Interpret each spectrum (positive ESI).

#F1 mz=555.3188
peak_mz 70.0654 rel 0.091 ion C4H8N+ | peak_mz 72.0448 rel 0.025 | peak_mz 72.0811 rel 0.035 | peak_mz 84.0809 rel 0.063 ion C5H10N+ | peak_mz 86.0966 rel 0.039 | peak_mz 99.0917 rel 0.027 | peak_mz 100.0757 rel 1.000 ion C5H10NO+ | peak_mz 101.0791 rel 0.042 | peak_mz 113.0710 rel 0.032 | peak_mz 116.0705 rel 0.063 ion C5H10NO2+ | peak_mz 155.1180 rel 0.157 ion C8H15N2O+ | peak_mz 162.0551 rel 0.025 | peak_mz 171.1493 rel 0.118 ion C9H19N2O+ | peak_mz 225.0914 rel 0.070 ion C15H13O2+ | peak_mz 421.2109 rel 0.080 | peak_mz 422.2153 rel 0.026 | peak_mz 438.2400 rel 0.031 | peak_mz 537.3075 rel 0.250 ion C30H41N4O5+ (H2O lost) | peak_mz 538.3109 rel 0.083 | peak_mz 555.3187 rel 0.438 ion precursor
What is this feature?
Ion C30H43N4O6+, likely [M+H]+ of C30H42N4O6; structure open. A better scan would help confirm this. Confidence 0.84. tR 118 s.

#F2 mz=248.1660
peak_mz 55.0548 rel 0.059 ion C4H7+ | peak_mz 58.0658 rel 0.018 ion C3H8N+ | peak_mz 69.0702 rel 0.018 ion C5H9+ | peak_mz 72.0812 rel 0.021 ion C4H10N+ | peak_mz 81.0700 rel 0.024 ion C6H9+ | peak_mz 83.0493 rel 0.036 ion C5H7O+ | peak_mz 84.0809 rel 0.055 ion C5H10N+ | peak_mz 86.0965 rel 0.020 ion C5H12N+ | peak_mz 91.0544 rel 0.020 ion C7H7+ | peak_mz 93.0698 rel 0.019 ion C7H9+ | peak_mz 95.0855 rel 0.019 ion C7H11+ | peak_mz 101.0598 rel 0.117 ion C5H9O2+ | peak_mz 105.0701 rel 0.018 ion C8H9+ | peak_mz 112.1120 rel 0.033 ion C7H14N+ | peak_mz 120.0810 rel 0.019 ion C8H10N+ | peak_mz 124.0870 rel 0.046 | peak_mz 130.0651 rel 0.044 ion C9H8N+ | peak_mz 133.1009 rel 0.027 | peak_mz 135.1167 rel 0.050 ion C10H15+ | peak_mz 147.0917 rel 0.063 | peak_mz 148.1121 rel 0.338 ion C10H14N+ | peak_mz 149.1167 rel 0.032 | peak_mz 155.1179 rel 0.065 | peak_mz 225.0910 rel 0.102 | peak_mz 226.0942 rel 0.017 | peak_mz 229.2023 rel 0.024 | peak_mz 240.1408 rel 0.022 | peak_mz 248.1653 rel 1.000 ion precursor
Best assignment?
Tentative composition C15H22NO2+. Confidence 0.69. tR 117 s.

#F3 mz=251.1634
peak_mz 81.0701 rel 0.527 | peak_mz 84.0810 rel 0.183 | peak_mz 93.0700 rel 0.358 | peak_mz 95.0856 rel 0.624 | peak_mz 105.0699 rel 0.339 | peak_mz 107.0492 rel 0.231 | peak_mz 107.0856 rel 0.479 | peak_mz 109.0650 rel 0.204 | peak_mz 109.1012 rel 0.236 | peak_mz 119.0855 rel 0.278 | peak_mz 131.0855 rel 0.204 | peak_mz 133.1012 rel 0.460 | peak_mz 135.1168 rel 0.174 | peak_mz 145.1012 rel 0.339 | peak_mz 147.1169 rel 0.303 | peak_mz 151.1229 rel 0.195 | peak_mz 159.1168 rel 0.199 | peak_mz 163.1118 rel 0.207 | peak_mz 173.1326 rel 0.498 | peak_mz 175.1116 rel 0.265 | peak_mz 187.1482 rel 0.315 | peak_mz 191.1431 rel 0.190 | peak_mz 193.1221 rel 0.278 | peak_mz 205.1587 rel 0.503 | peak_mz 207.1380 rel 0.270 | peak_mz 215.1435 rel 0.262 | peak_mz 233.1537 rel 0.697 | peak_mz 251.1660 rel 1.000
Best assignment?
Losses from the precursor: H2O to 233.1537, 2 H2O to 215.1435, CH2O2 to 205.1587, CH2O2 + H2O to 187.1482. Fragments with one fitting formula: 173.1326 C13H17+, 159.1168 C12H15+, 147.1169 C11H15+, 145.1012 C11H13+, 135.1168 C10H15+, 131.0855 C10H11+, 119.0855 C9H11+, 109.1012 C8H13+, 107.0856 C8H11+, 105.0699 C8H9+, 95.0856 C7H11+, 93.0700 C7H9+, 84.0810 C5H10N+, 81.0701 C6H9+. Commonly read as 84.0810 (lysine or pipecolate immonium), though other structures fit. tR 116 s.

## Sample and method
Species: Mus musculus
MS platform: Q Exactive
Preparation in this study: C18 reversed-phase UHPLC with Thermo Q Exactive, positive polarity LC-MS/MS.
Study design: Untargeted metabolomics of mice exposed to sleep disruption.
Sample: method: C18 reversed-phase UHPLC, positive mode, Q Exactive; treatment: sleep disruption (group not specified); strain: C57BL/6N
Project: ONR MouseStudy
